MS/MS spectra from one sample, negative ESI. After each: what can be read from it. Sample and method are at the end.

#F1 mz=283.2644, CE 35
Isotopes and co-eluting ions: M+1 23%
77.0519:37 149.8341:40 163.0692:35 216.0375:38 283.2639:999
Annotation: Tentative composition C18H35O2-. Eluted at 2.1 min.

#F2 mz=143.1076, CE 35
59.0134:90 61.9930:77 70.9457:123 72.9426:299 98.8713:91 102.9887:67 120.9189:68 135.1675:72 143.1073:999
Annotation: Tentative composition C8H15O2-. The spectrum may be mixed. Eluted at 2.2 min.

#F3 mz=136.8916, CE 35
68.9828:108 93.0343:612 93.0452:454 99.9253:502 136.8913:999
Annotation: Likely inorganic or metal-containing ion. A better scan would help confirm this. Confidence 0.78. Eluted at 2.1 min.

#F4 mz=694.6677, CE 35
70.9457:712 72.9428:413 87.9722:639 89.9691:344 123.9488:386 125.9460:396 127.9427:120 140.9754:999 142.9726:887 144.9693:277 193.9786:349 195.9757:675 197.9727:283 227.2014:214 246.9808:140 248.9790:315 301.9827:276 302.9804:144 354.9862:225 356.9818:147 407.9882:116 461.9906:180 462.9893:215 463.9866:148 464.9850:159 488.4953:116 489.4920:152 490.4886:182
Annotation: Likely inorganic or metal-containing ion. Confidence 0.80. The spectrum may be mixed. Eluted at 2.1 min.

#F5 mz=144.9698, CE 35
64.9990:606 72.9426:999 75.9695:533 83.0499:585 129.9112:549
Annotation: Likely inorganic or metal-containing ion. Confidence 0.65. Eluted at 2.1 min.

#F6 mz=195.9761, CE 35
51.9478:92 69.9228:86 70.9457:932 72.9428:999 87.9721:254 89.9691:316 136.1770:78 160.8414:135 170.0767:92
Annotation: Likely inorganic or metal-containing ion. Confidence 0.80. Eluted at 2.2 min.

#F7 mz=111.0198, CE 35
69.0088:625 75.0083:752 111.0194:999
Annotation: The ion is C4H3N2O2-. A better scan would help confirm this. The spectrum may be mixed. Eluted at 2.1 min.

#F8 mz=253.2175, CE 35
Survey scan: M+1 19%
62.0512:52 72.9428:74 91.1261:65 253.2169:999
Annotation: Tentative composition C16H29O2-. A better scan would help confirm this. Eluted at 2.1 min.

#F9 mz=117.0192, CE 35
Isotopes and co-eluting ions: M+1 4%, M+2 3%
59.0133:180[C2H3O2-] 65.8929:59 69.0547:68 73.0292:999[C3H5O2-] 75.0083:108[C2H3O3-] 99.9253:189 117.0190:134[precursor]
Annotation: [M-H]- of C4H6O4; best candidate, uncertain: Succinic acid, O=C(O)CCC(=O)O. Confidence 0.63. Eluted at 2.1 min.
Ranked candidates for C4H6O4 [M-H]-: Succinic acid, O=C(O)CCC(=O)O, p=0.63; not listed, p=0.37

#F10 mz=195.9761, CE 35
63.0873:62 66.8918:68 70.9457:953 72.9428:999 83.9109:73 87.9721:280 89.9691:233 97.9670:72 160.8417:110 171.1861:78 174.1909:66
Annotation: Likely inorganic or metal-containing ion. Confidence 0.80. Eluted at 2.1 min.

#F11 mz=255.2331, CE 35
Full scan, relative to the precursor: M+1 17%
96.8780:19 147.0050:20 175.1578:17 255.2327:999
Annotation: Tentative composition C16H31O2-. Possibly formed in the source. Eluted at 2.2 min.

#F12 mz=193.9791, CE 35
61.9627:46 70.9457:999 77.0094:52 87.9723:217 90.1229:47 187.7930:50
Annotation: Likely inorganic or metal-containing ion. Confidence 0.65. Eluted at 2.1 min.

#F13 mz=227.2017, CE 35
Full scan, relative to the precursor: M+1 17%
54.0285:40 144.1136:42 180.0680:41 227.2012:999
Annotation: Tentative composition C14H27O2-. Possibly formed in the source. Eluted at 2.1 min.

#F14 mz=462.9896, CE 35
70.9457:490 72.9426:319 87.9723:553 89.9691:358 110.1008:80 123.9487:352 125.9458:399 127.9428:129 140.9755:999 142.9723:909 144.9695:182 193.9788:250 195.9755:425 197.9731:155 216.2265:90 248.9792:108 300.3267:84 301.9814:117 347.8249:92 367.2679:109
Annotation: Likely inorganic or metal-containing ion. Confidence 0.80. Eluted at 2.1 min.

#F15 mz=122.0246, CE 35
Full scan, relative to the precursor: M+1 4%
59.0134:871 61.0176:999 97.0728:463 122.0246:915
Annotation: The ion is C6H4NO2-. A better scan would help confirm this. Eluted at 2.1 min.

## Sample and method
Sample origin: Vibrio cholerae
MS platform: Thermo Fusion Orbitrap
Method: hilic neg
Material: bacterial cells
Strain: N16961 background
Sample: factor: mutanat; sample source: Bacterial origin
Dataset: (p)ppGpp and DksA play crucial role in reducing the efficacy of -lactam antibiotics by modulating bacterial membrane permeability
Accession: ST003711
